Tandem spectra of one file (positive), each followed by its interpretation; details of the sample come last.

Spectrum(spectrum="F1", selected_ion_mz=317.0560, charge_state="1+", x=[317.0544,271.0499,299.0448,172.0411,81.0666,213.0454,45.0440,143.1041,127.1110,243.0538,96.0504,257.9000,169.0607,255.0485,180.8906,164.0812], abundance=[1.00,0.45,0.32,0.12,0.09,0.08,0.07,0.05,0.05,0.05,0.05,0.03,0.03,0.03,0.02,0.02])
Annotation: Neutral losses: H2O to 299.0448, CH2O2 to 271.0499. Fragments with one fitting formula: 169.0607 C7H9N2O3+. Tentative formulas, best first: C12H15Cl2N4O2+ (70% of fragment height); C13H14N2NaO4S+ (72% of fragment height). RT = 878 s

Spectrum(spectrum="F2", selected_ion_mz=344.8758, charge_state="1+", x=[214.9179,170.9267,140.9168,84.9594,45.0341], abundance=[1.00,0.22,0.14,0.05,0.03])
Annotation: Reads as inorganic or metal-containing ion. Estimated probability 0.80. RT = 887 s

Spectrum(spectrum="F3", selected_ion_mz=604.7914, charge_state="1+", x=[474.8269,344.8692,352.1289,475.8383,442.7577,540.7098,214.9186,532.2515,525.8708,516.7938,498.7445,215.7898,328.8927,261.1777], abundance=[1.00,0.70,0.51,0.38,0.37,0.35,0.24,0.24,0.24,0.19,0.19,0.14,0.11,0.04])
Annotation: Reads as inorganic or metal-containing ion. Estimated probability 0.65. RT = 892 s

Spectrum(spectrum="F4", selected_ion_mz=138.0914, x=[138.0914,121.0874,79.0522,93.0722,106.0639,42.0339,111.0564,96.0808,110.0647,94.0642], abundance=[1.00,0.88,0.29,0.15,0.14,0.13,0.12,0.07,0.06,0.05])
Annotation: The ion is C8H12NO+. This scan alone may not settle the call. RT = 906 s

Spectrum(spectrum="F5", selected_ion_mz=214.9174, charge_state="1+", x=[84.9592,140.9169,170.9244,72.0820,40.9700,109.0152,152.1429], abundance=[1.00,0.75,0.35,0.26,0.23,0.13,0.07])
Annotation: Reads as inorganic or metal-containing ion. Estimated probability 0.80. RT = 920 s

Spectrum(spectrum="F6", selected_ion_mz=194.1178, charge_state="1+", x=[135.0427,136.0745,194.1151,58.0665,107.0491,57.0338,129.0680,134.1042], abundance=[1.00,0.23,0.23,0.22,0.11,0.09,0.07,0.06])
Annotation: Ion formula probably C11H16NO2+. This spectrum alone may not be enough to confirm it. RT = 925 s

Spectrum(spectrum="F7", selected_ion_mz=194.1178, x=[135.0444,194.1172,58.0657,107.0470,116.0975,134.8946,110.0952,42.0328], abundance=[1.00,0.36,0.22,0.12,0.07,0.06,0.04,0.02], assignment=["C8H7O2+ (C3H9N lost)","C11H16NO2+ precursor","C3H8N+","","","","",""])
Annotation: [M]+ of C11H16NO2; a weak lead is (4-carboxyphenyl)methyl-trimethylazanium, C[N+](C)(C)Cc1ccc(C(=O)O)cc1 or something close to it. Estimated probability 0.52. RT = 959 s.
Structure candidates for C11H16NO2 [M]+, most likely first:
0.34 (4-carboxyphenyl)methyl-trimethylazanium, C[N+](C)(C)Cc1ccc(C(=O)O)cc1
0.06 (3-carboxyphenyl)methyl-trimethylazanium, C[N+](C)(C)Cc1cccc(C(=O)O)c1
0.60 other

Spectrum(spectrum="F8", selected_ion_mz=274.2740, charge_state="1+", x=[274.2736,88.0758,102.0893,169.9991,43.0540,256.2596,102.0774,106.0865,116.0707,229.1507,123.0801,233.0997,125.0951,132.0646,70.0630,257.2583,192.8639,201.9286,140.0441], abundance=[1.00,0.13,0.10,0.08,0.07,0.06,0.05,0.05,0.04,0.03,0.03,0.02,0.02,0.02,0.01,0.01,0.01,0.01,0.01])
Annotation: [M+H]+ of C16H35NO2; a weak lead is Lauryldiethanolamine, CCCCCCCCCCCCN(CCO)CCO or something close to it. RT = 960 s

Spectrum(spectrum="F9", selected_ion_mz=194.1178, charge_state="1+", x=[135.0432,107.0483,58.0652,194.1182,148.1166,176.1105,159.1143,77.0399], abundance=[1.00,0.30,0.29,0.25,0.19,0.15,0.10,0.03], assignment=["C8H7O2+ (C3H9N lost)","C7H7O+ (C4H9NO lost)","C3H8N+","C11H16NO2+ precursor","","","",""])
Annotation: [M]+ of C11H16NO2; a weak lead is (4-carboxyphenyl)methyl-trimethylazanium, C[N+](C)(C)Cc1ccc(C(=O)O)cc1 or something close to it. Estimated probability 0.52. RT = 991 s.
Structure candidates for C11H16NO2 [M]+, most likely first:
0.34 (4-carboxyphenyl)methyl-trimethylazanium, C[N+](C)(C)Cc1ccc(C(=O)O)cc1
0.06 (3-carboxyphenyl)methyl-trimethylazanium, C[N+](C)(C)Cc1cccc(C(=O)O)c1
0.60 other

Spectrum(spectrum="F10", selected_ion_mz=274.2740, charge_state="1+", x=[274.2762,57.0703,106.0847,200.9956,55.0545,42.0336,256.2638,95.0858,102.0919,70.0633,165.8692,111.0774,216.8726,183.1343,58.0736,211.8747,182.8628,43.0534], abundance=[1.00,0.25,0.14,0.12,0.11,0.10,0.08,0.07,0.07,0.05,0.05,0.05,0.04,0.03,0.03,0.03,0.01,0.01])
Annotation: Neutral losses: H2O to 256.2638. Fragments with one fitting formula: 102.0919 C5H12NO+, 57.0703 C4H9+, 55.0545 C4H7+, 42.0336 C2H4N+. RT = 993 s

Spectrum(spectrum="F11", selected_ion_mz=194.1178, charge_state="1+", x=[135.0438,58.0651,107.0518,59.0720,177.0710,120.0748,107.0931], abundance=[1.00,0.43,0.38,0.17,0.07,0.05,0.03], assignment=["C8H7O2+ (C3H9N lost)","C3H8N+","","","","",""])
Annotation: Ion formula probably C11H16NO2+. This spectrum alone may not be enough to confirm it. Estimated probability 0.67. RT = 1090 s

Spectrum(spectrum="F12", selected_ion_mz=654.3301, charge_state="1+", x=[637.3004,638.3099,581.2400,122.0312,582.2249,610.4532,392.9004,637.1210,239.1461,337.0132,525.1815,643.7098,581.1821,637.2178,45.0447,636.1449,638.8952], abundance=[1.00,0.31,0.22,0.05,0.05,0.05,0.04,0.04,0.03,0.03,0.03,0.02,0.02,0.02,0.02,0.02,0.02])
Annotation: Tentative formulas, best first: C36H49ClN3O6+ (51% of fragment height). RT = 1126 s

Spectrum(spectrum="F13", selected_ion_mz=419.3150, charge_state="1+", x=[71.0858,149.0231,57.0700,85.1013,43.0554,150.0279,58.0746,109.1008,123.0407,86.1055,108.0429,43.0176,145.0993,45.0452,83.0852], abundance=[1.00,0.91,0.65,0.60,0.06,0.04,0.04,0.04,0.03,0.03,0.03,0.02,0.02,0.02,0.02], assignment=["C5H11+","C8H5O3+","C4H9+","C6H13+","","","","","","","","","","",""])
Annotation: Ion C26H43O4+, likely [M+H]+ of C26H42O4; structure open. Likely class: Benzene and substituted derivatives. Estimated probability 0.97. RT = 1127 s.
Structure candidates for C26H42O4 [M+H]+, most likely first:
0.30 Diisononyl phthalate, CC(C)CCCCCCOC(=O)c1ccccc1C(=O)OCCCCCCC(C)C
0.05 Bis(3,5,5-trimethylhexyl) phthalate, CC(CCOC(=O)c1ccccc1C(=O)OCCC(C)CC(C)(C)C)CC(C)(C)C
0.03 bis(2,4-dimethylheptyl) benzene-1,2-dicarboxylate, CCCC(C)CC(C)COC(=O)c1ccccc1C(=O)OCC(C)CC(C)CCC
0.62 other

Spectrum(spectrum="F14", selected_ion_mz=310.3103, charge_state="1+", x=[57.0703,97.1013,83.0849,81.0699,109.1003,133.0992,69.0712,55.0537,43.0540,70.0736,89.0603,71.0848,85.1016,46.0287,167.1799,121.1033,293.2835,149.0782,97.0629,57.0345,156.1386,216.1786,237.1096,123.1155,230.9565,111.1144,128.1099,135.1171], abundance=[1.00,0.88,0.68,0.55,0.40,0.39,0.38,0.34,0.32,0.31,0.27,0.26,0.21,0.20,0.19,0.19,0.19,0.15,0.15,0.14,0.12,0.09,0.09,0.09,0.09,0.08,0.05,0.05], assignment=["C4H9+","C7H13+","C6H11+","C6H9+","C8H13+","","","C4H7+","C3H7+","","","C5H11+","C6H13+","CH4NO+","C12H23+","","C20H37O+ (NH3 lost)","","","","C9H18NO+","","","","","","","C10H15+"])
Annotation: Ion C20H40NO+, likely [M+H]+ of C20H39NO; structure open. Estimated probability 0.73. RT = 1128 s

Spectrum(spectrum="F15", selected_ion_mz=675.6743, charge_state="1+", x=[338.3420,321.3177,339.3430,318.2954,212.1989,589.1761,111.1172,233.8337,282.2773,83.0817,185.1154,477.3457,611.6642,597.5908], abundance=[1.00,0.16,0.13,0.11,0.08,0.05,0.05,0.04,0.04,0.04,0.04,0.03,0.03,0.03], assignment=["C22H44NO+","","","","","","C8H15+","","","","","","",""])
Annotation: The ion is C44H87N2O2+. This scan alone may not settle the call. Estimated probability 0.95. RT = 1132 s

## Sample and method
Source: Homo sapiens
Acquired on: 6545 Q-TOF LC/MS
This injection: dose: 2 uL injection
Project: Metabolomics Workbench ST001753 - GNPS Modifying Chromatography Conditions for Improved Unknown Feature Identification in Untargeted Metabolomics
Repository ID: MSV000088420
